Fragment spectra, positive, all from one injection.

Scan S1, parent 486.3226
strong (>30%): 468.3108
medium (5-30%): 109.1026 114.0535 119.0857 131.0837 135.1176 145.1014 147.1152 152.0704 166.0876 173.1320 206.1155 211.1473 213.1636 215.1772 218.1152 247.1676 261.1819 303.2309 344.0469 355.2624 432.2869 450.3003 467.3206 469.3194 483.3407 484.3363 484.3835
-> Precursor loses H2O to 468.3108, 2 H2O to 450.3003. Small ions: 173.1320 C13H17+, 152.0704 C8H10NO2+, 145.1014 C11H13+, 119.0857 C9H11+. Retention 6.2 min.

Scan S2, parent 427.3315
strong (>30%): 427.3324 [C27H43N2O2+ (precursor)]
medium (5-30%): 147.1165 [C11H15+] 149.0957 [C10H13O+] 161.1352
-> Ion formula probably C27H43N2O2+. Retention 6.8 min.
Possible structures (probability): CC(C)C(C)(c1cc(CN)c(O)cc1C(C)(C)C)c1cc(CN)c(O)cc1C(C)(C)C as [M+H]+ 7% | Cc1ccc(C2(CCNCc3ccc(OC(C)C)cc3)CCOC(C(C)C)C2)cc1 as [M+NH4]+ 4% | none of these 89%

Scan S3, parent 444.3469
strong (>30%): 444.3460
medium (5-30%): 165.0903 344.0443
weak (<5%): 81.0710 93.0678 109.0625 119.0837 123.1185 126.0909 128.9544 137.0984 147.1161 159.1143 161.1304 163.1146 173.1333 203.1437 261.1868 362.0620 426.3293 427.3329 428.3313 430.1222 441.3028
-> Ion formula probably C28H46NO3+. Retention 7.3 min.

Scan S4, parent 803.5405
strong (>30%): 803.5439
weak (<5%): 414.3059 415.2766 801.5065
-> The ion is C48H76NaO8+. Another ion of the same compound would help confirm this. Retention 7.6 min.

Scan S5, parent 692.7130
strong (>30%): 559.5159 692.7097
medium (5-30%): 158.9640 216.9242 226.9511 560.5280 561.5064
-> Likely inorganic or metal-containing ion. Retention 11.3 min.

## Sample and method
Sample origin: Homo sapiens
MS platform: maXis
Study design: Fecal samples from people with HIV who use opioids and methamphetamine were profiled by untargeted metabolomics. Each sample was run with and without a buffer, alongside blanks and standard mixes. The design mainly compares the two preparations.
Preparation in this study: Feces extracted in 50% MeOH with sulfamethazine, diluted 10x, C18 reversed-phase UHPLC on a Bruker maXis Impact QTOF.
Material: feces
Method: C18 RP-UHPLC, Bruker maXis Impact
Extract: 50% methanol
Clinical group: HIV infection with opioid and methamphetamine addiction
Treatment: no buffer
Data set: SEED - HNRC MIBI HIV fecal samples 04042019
